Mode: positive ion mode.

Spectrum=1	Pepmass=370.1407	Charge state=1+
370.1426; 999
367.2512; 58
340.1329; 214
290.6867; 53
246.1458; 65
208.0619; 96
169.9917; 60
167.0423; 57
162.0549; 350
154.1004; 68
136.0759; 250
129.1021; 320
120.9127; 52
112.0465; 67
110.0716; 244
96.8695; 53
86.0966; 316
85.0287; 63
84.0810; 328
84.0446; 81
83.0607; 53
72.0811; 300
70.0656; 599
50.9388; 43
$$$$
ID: Low-mass fragments fit 136.0759 C8H10NO+, 86.0966 C5H12N+, 85.0287 C4H5O2+, 84.0810 C5H10N+, 84.0446 C4H6NO+, 83.0607 C4H7N2+, 72.0811 C4H10N+, 70.0656 C4H8N+. Formula: undetermined. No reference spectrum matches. Retention 77 s.

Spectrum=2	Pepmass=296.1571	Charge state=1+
296.1580; 854 [precursor]
137.0795; 136
136.0759; 999 [C8H10NO+ loss of C4H13N2NaO3]
120.0808; 33
119.0494; 62 [C8H7O+ loss of C4H16N3NaO3]
91.0542; 26
86.0967; 139 [C5H12N+]
84.0808; 32
72.0810; 27
70.0655; 72 [C4H8N+]
$$$$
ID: C12H23N3NaO4+; most likely C12H23N3O4 as [M+Na]+. No structure assigned. This ion alone may not settle the call. Retention 102 s.

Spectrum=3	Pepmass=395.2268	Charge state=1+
395.2271; 999 [precursor]
323.3032; 56
307.6819; 53
288.0528; 51
256.7392; 56
253.0340; 61
215.9222; 61
187.1448; 68 [C9H19N2O2+]
148.8688; 44
129.1029; 80 [C6H13N2O+]
125.8321; 49
104.0531; 76
86.0965; 215 [C5H12N+]
85.9316; 44
84.0808; 55 [C5H10N+]
80.0503; 50 [C5H6N+]
72.0813; 84 [C4H10N+]
70.0653; 104 [C4H8N+]
$$$$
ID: Tentatively Ile-Ile-Gln, CCC(C)C(N)C(=O)NC(C(=O)NC(CCC(N)=O)C(=O)O)C(C)CC or a related isomer (C17H32N4O5, [M+Na]+). This ion alone may not settle the call. Retention 98 s.

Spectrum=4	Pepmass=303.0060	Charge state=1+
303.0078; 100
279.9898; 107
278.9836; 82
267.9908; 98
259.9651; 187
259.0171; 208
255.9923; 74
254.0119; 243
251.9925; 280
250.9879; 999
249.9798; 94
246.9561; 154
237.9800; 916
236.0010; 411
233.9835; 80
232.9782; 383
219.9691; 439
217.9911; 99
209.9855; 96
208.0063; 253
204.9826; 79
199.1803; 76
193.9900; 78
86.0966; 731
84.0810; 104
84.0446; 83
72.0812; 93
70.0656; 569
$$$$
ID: Reads as iron adduct ion (FeC12H11N2O4+). A better scan would help confirm this. Retention 78 s.

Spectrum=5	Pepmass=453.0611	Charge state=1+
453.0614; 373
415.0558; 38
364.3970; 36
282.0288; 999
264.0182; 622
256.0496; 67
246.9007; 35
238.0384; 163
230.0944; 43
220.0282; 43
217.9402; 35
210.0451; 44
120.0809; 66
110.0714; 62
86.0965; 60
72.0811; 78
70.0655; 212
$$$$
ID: Low-mass fragments fit 120.0809 C8H10N+, 110.0714 C5H8N3+, 86.0965 C5H12N+, 72.0811 C4H10N+, 70.0655 C4H8N+. Tentative formulas, best first: C18H17N2O10S+, score 0.22. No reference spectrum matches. Retention 78 s.

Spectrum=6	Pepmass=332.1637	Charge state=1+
332.1618; 64 [precursor]
324.9866; 40
169.0974; 272 [C8H13N2O2+ loss of C6H13NO2S]
164.0741; 217 [C6H14NO2S+ loss of C8H12N2O2]
141.1023; 267 [C7H13N2O+ loss of C7H13NO3S]
129.1022; 214 [C6H13N2O+]
120.0807; 70 [C8H10N+]
110.0715; 65 [C5H8N3+]
104.0526; 64 [C4H10NS+]
86.0966; 245 [C5H12N+]
84.0810; 181 [C5H10N+]
84.0447; 73 [C4H6NO+]
72.0811; 159 [C4H10N+]
70.0655; 999 [C4H8N+]
58.0156; 33
56.0656; 37
$$$$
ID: Tentative composition C14H26N3O4S+. Retention 95 s.

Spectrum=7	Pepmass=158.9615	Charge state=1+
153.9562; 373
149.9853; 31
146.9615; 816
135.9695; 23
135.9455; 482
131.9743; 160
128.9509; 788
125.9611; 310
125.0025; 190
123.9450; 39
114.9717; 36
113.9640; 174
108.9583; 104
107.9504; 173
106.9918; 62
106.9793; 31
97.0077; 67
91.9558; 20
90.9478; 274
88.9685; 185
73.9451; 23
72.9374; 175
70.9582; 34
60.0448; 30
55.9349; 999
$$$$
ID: Reads as inorganic or metal-containing ion. Retention 95 s.

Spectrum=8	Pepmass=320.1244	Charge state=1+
302.1150; 49 [C15H16N3O4+ loss of H2O]
285.0871; 125 [C15H13N2O4+ loss of H2O + NH3]
284.1032; 37
277.1301; 39
274.1174; 158
260.1025; 66 [C13H14N3O3+ loss of C2H4O2]
243.0771; 130 [C13H11N2O3+ loss of C2H7NO2]
205.0973; 192 [C11H13N2O2+ loss of C4H5NO3]
201.9602; 30
189.0752; 44
188.0710; 999 [C11H10NO2+ loss of C4H8N2O3]
184.0879; 31
169.0750; 35
159.0922; 36
158.0836; 33
146.0600; 195 [C9H8NO+ loss of C6H10N2O4]
143.0457; 214 [C5H7N2O3+ loss of C10H11NO2]
132.0811; 139 [C9H10N+ loss of C6H8N2O5]
130.0657; 248 [C9H8N+ loss of C6H10N2O5]
129.1025; 141 [C6H13N2O+ loss of C9H5NO4]
120.0807; 40 [C8H10N+]
110.0710; 43 [C5H8N3+]
88.0394; 127 [C3H6NO2+]
86.0967; 199 [C5H12N+]
84.0810; 67 [C5H10N+]
84.0447; 33
72.0812; 148 [C4H10N+]
70.0655; 263 [C4H8N+]
$$$$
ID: [M+H]+ of C15H17N3O5; probably aspartyltryptophan, NC(CC(=O)O)C(=O)NC(Cc1c[nH]c2ccccc12)C(=O)O or a near isomer. Class: Carboxylic acids and derivatives. Retention 92 s.
Structure candidates for C15H17N3O5 [M+H]+, most likely first: 72% aspartyltryptophan, NC(CC(=O)O)C(=O)NC(Cc1c[nH]c2ccccc12)C(=O)O; 3% NC(CC(=O)NC(Cc1c[nH]c2ccccc12)C(=O)O)C(=O)O; 25% something else

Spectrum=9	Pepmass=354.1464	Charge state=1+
354.1454; 999 [precursor]
308.3583; 38
195.2369; 44
151.1151; 39
129.1024; 47 [C6H13N2O+]
120.0810; 87 [C8H10N+]
110.0717; 76 [C5H8N3+]
86.0965; 208 [C5H12N+]
84.0810; 86 [C5H10N+]
84.0447; 50 [C4H6NO+]
72.0812; 58 [C4H10N+]
70.0655; 310 [C4H8N+]
$$$$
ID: Tentative composition C19H20N3O4+. Retention 89 s.

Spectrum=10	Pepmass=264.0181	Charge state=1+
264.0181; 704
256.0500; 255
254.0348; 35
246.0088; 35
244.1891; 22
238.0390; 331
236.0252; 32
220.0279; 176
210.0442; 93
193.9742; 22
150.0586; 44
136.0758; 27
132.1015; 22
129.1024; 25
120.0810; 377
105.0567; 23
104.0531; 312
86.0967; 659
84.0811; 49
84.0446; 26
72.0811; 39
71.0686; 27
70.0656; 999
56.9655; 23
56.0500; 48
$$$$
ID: Precursor loses CO2 to 220.0279. Low-mass fragments fit 70.0656 C4H8N+. Tentative formulas, best first: C8H12NO5P2+, score 0.08. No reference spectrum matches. Retention 78 s.

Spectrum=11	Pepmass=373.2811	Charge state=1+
373.2829; 265 [precursor]
242.1868; 115 [C12H24N3O2+ loss of C6H13NO2]
227.1770; 41
199.1806; 218 [C11H23N2O+ loss of C7H14N2O3]
197.1658; 51 [C11H21N2O+ loss of C7H16N2O3]
147.0766; 50 [C5H11N2O3+]
130.1058; 35
129.1023; 999 [C6H13N2O+]
120.0810; 35
110.0711; 35
101.1077; 33
94.0464; 29
93.0261; 27
86.0966; 920 [C5H12N+]
85.9214; 29
84.0810; 867 [C5H10N+]
84.0447; 51 [C4H6NO+]
83.9882; 28
72.0810; 205 [C4H10N+]
70.0654; 136 [C4H8N+]
$$$$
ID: C18H37N4O4+; most likely C18H36N4O4 as [M+H]+. No structure assigned. Class: Polypeptides. Retention 104 s.
Structure candidates for C18H36N4O4 [M+H]+, most likely first: 8% Lys-Leu-Leu, CC(C)CC(NC(=O)C(CC(C)C)NC(=O)C(N)CCCCN)C(=O)O; 4% Lys-Leu-Ile, CCC(C)C(NC(=O)C(CC(C)C)NC(=O)C(N)CCCCN)C(=O)O; 4% Lys-Ile-Leu, CCC(C)C(NC(=O)C(N)CCCCN)C(=O)NC(CC(C)C)C(=O)O; 4% Lys-Ile-Ile, CCC(C)C(NC(=O)C(NC(=O)C(N)CCCCN)C(C)CC)C(=O)O; 80% something else

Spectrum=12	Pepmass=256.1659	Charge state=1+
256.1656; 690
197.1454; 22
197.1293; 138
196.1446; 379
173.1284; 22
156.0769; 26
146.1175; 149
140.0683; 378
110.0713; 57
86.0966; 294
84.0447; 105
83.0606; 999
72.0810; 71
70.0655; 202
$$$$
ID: Precursor loses C2H4O2 to 196.1446. Low-mass fragments fit 146.1175 C7H16NO2+, 110.0713 C5H8N3+, 86.0966 C5H12N+, 84.0447 C4H6NO+, 83.0606 C4H7N2+, 72.0810 C4H10N+, 70.0655 C4H8N+. Formula: undetermined. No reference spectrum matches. Retention 105 s.

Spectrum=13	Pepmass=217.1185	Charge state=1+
217.1194; 156 [precursor]
157.0267; 20
144.0809; 221
70.0656; 999 [C4H8N+ loss of C5H9NO4]
$$$$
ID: C9H17N2O4+; most likely C9H16N2O4 as [M+H]+. No structure assigned. Class: Carboxylic acids and derivatives. Retention 77 s.
Structure candidates for C9H16N2O4 [M+H]+, most likely first: 8% prolylthreonine, CC(O)C(NC(=O)C1CCCN1)C(=O)O; 3% 2-amino-4-[(2S)-pyrrolidine-2-carbonyl]oxybutanoic acid, NC(CCOC(=O)C1CCCN1)C(=O)O; 89% something else

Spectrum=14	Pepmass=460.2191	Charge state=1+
376.9018; 41
295.1271; 46 [C18H19N2S+ loss of CH15N3O6]
246.0918; 58
229.0651; 44
215.1397; 999 [C10H19N2O3+]
143.1164; 39
129.1026; 66 [C6H13N2O+]
110.0721; 35
104.0530; 92 [C4H10NS+]
102.0553; 57 [C4H8NO2+]
101.0710; 44 [C4H9N2O+]
86.0965; 302 [C5H12N+]
84.0812; 55 [C5H10N+]
72.0811; 212 [C4H10N+]
70.0656; 519 [C4H8N+]
$$$$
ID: C19H34N5O6S+; most likely C19H33N5O6S as [M+H]+. No structure assigned. Retention 82 s.
Structure candidates for C19H33N5O6S [M+H]+, most likely first: 14% CSCCC(N)C(=O)NC(CC(N)=O)C(=O)N1CCCC1C(=O)NC(C(=O)O)C(C)C (in silico); 86% something else

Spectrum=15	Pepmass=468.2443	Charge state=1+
468.2438; 999 [precursor]
423.0284; 100
399.0686; 62
397.0450; 211
396.0424; 248
395.0375; 54
379.0355; 123
378.0299; 288
359.4421; 59
355.1602; 674
350.0366; 69
268.1269; 214 [C10H19N3NaO4+]
250.1172; 308 [C10H17N3NaO3+]
233.9848; 56
233.0909; 94
213.1235; 91 [C10H17N2O3+]
179.0430; 311 [C6H8N2NaO3+]
148.8979; 55
136.0762; 99 [C8H10NO+]
94.0480; 46
86.0968; 112 [C5H12N+]
84.0811; 73 [C5H10N+]
72.0812; 123 [C4H10N+]
70.0656; 113 [C4H8N+]
60.9607; 39
$$$$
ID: C19H35N5NaO7+; most likely C19H35N5O7 as [M+Na]+. No structure assigned. This ion alone may not settle the call. Retention 79 s.

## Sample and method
Organism or sample type: Mus musculus
Instrument: Q Exactive
Study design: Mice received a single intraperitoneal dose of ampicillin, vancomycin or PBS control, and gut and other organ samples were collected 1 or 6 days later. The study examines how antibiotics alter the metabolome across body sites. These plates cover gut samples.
Material: stomach
Extract: methanol-water (1:1)
Method: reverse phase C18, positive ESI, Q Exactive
Project: ABX 3D Mouse Plates 1-16
